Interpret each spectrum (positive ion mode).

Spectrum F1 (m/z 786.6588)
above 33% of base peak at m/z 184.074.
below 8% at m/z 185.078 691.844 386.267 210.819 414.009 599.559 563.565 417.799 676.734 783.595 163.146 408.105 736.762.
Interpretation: A weak lead: SM 40:2;O2, C45H89N2O6P, [M+H]+. The selected precursor is its M+1 isotope peak. (p = 0.69). Elutes at 5.2 min.

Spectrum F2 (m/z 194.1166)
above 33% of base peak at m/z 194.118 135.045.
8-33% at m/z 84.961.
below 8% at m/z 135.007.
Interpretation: Best ion formula, uncertain: C11H16NO2+. (p = 0.62). Elutes at 2.7 min.

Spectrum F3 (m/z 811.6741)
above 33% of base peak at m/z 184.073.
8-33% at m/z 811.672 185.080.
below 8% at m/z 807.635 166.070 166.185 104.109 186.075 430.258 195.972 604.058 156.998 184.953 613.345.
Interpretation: Likely formula C47H91N2O6P ([M+H]+, ion C47H92N2O6P+). Class: Sphingolipids. (p = 0.82). Elutes at 5.5 min.

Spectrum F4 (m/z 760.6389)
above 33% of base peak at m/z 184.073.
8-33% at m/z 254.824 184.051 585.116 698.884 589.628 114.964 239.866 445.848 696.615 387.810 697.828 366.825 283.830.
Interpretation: Likely the lipid SM 38:1;O2 (C43H87N2O6P, [M+H]+). The selected precursor is its M+1 isotope peak. (p = 0.82). Elutes at 5.0 min.

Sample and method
Sample origin: Homo sapiens
Mass spectrometer: maXis
Study design: Pilot drug metabolism study in healthy human volunteers who received drugs used for CYP phenotype measurement. Urine, fecal and skin samples were collected and analysed by LC-MS, with blood samples at timed points after dosing.
Project: DrugMetabolism
Keywords: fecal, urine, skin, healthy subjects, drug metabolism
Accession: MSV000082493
